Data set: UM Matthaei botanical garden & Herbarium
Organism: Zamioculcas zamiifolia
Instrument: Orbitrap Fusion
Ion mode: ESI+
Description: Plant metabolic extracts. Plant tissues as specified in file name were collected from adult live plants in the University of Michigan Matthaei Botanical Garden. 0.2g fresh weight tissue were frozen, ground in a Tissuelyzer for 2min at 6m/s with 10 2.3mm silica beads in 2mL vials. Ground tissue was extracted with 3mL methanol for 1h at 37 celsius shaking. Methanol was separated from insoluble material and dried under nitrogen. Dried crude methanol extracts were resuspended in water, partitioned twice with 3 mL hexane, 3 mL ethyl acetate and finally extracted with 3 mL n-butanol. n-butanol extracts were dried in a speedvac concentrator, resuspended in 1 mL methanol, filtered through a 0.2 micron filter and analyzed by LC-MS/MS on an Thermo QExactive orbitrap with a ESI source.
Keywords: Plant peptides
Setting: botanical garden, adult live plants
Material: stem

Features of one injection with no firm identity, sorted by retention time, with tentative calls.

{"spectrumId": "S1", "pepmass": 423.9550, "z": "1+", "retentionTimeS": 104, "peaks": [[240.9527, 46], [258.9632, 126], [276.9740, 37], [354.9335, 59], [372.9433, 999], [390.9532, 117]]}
Likely inorganic or metal-containing ion.

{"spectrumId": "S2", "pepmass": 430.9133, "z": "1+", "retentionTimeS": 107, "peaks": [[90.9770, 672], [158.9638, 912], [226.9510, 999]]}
Likely inorganic or metal-containing ion.

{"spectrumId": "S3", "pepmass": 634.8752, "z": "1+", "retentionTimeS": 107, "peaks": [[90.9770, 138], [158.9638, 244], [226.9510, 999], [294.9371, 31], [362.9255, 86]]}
Likely inorganic or metal-containing ion.

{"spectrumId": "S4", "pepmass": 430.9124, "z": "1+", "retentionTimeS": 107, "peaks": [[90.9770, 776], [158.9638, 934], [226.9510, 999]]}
Likely inorganic or metal-containing ion.

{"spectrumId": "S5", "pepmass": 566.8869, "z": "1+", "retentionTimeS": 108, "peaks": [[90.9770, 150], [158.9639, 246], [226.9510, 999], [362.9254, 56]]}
Likely inorganic or metal-containing ion.

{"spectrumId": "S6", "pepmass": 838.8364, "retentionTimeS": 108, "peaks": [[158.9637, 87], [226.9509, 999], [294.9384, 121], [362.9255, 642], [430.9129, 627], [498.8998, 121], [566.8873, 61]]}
Probably not a sample metabolite as such: salt cluster ion, C12H8O20F6Na11+.

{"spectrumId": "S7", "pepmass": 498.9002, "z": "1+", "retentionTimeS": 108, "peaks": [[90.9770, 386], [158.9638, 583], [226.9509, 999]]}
Probably not a sample metabolite as such: salt cluster ion, C7H3O10F6Na6+.

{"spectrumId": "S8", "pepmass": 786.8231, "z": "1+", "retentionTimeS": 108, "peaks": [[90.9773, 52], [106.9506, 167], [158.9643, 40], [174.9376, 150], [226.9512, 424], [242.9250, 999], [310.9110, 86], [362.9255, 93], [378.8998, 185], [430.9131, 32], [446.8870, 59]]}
Probably not a sample metabolite as such: salt cluster ion, C11H7O18F6Na9K+.

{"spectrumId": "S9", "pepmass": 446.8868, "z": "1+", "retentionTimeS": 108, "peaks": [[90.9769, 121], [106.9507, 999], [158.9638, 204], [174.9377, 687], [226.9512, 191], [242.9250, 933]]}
Likely inorganic or metal-containing ion.

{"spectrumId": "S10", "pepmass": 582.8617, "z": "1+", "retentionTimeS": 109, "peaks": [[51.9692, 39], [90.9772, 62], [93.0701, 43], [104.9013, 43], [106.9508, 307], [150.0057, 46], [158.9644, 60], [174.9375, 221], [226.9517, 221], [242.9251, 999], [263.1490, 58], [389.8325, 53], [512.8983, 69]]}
Likely inorganic or metal-containing ion.

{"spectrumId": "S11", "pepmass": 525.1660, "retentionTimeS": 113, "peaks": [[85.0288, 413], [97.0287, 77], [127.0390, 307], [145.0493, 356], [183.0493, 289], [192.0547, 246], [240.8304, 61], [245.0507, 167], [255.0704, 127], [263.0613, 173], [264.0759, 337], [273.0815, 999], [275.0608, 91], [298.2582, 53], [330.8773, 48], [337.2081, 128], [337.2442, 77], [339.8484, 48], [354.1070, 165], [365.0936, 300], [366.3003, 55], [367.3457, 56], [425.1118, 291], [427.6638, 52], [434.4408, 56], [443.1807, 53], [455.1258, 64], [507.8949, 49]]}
Fragments with one fitting formula: 145.0493 C6H9O4+, 127.0390 C6H7O3+, 97.0287 C5H5O2+, 85.0288 C4H5O2+.

{"spectrumId": "S12", "pepmass": 465.2073, "z": "1+", "retentionTimeS": 113, "peaks": [[66.0498, 36], [98.0601, 192, "C5H8NO+"], [116.0709, 95, "C5H10NO2+"], [153.9292, 43], [225.1213, 50], [235.1061, 231], [279.7765, 42], [285.1437, 67, "C13H21N2O5+"], [303.1546, 999, "C13H23N2O6+"], [337.1899, 90], [337.2280, 112], [337.2867, 52], [465.2096, 496, "C19H33N2O11+ (precursor)"]]}
Tentatively COC1=C(NC(CCC(N)=O)COC2OC(CO)C(O)C(O)C2O)CC(O)(CO)CC1=O or a related isomer (C19H32N2O11, [M+H]+).
Chance of each structure for C19H32N2O11 [M+H]+: 0.38 COC1=C(NC(CCC(N)=O)COC2OC(CO)C(O)C(O)C2O)CC(O)(CO)CC1=O; 0.18 COC1=C(NC(CCC(N)=O)COC2C(CO)OC(O)C(O)C2O)CC(O)(CO)CC1=O; 0.03 COC1=C(NC(CO)CCC(N)=O)CC(CO)(OC2C(CO)OC(O)C(O)C2O)CC1=O; 0.41 not listed

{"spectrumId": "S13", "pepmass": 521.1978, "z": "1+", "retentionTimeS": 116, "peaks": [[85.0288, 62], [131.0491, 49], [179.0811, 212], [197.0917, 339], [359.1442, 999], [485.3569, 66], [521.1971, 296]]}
Neutral losses: C12H20O10 to 197.0917. Fragments with one fitting formula: 85.0288 C4H5O2+. Candidate ion formulas, none certain: C21H33N2O13+, score 0.22.

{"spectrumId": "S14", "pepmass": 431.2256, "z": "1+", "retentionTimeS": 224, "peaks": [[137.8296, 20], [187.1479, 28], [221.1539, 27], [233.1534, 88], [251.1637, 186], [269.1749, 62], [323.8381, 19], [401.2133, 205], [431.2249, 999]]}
Neutral losses: C6H12O6 to 251.1637. Candidate ion formulas, none certain: C25H35O4S+, score 0.17.

{"spectrumId": "S15", "pepmass": 596.2175, "retentionTimeS": 229, "peaks": [[85.0289, 138, "C4H5O2+"], [87.0446, 99, "C4H7O2+"], [97.0287, 298, "C5H5O2+"], [115.0391, 720, "C5H7O3+"], [133.0494, 482, "C5H9O4+"], [145.0493, 130, "C6H9O4+"], [153.0544, 999, "C8H9O3+"], [211.0595, 122, "C10H11O5+"], [219.1741, 139, "C15H23O+"], [229.0697, 152, "C10H13O6+"], [247.0804, 98, "C10H15O7+"], [265.0912, 93, "C10H17O8+"], [295.1017, 108, "C11H19O9+"], [325.0715, 92], [326.0727, 245], [338.0716, 112, "C11H16NO11+"], [356.0826, 180, "C11H18NO12+"], [379.0802, 92], [380.0834, 382], [392.0827, 97, "C14H18NO12+"], [404.0827, 119, "C15H18NO12+"], [410.0939, 335, "C14H20NO13+"], [422.0946, 226], [428.1043, 370, "C14H22NO14+"], [440.1050, 336], [457.1118, 163], [458.1152, 767], [476.1246, 214, "C15H26NO16+"], [482.1147, 310, "C17H24NO15+"], [500.1281, 172], [506.1162, 94], [512.1247, 245, "C18H26NO16+ (loss of C6H12)"], [524.1255, 215, "C19H26NO16+ (loss of C5H12)"], [542.1349, 363], [560.1467, 290], [578.1575, 236]]}
Ion formula probably C24H38NO16+.

{"spectrumId": "S16", "pepmass": 483.1470, "z": "1+", "retentionTimeS": 230, "peaks": [[152.9176, 38], [264.8745, 42], [273.7927, 53], [285.1147, 46], [337.1273, 73, "C17H21O7+"], [337.1608, 84], [337.2184, 43], [344.0367, 45, "C13H12O11+•"], [413.2613, 45], [421.1460, 111, "C19H26NaO9+ (loss of CH2O3)"], [425.1405, 163, "C18H26NaO10+ (loss of C2H2O2)"], [483.1459, 999, "C20H28NaO12+ (precursor)"]]}
Composition C20H28NaO12+; not identified further. This scan alone may not settle the call.
Chance of each structure for C20H28O12 [M+Na]+: 0.07 Methyl salicylate O-[rhamnosyl-(1->6)-glucoside], COC(=O)c1ccccc1OC1OC(COC2OC(C)C(O)C(O)C2O)C(O)C(O)C1O; 0.06 COc1ccccc1C(=O)OC1OC(COC2OC(C)C(O)C(O)C2O)C(O)C(O)C1O; 0.03 COC(=O)c1ccccc1OC1OC(CO)C(O)C(O)C1OC1OC(C)C(O)C(O)C1O; 0.84 not listed
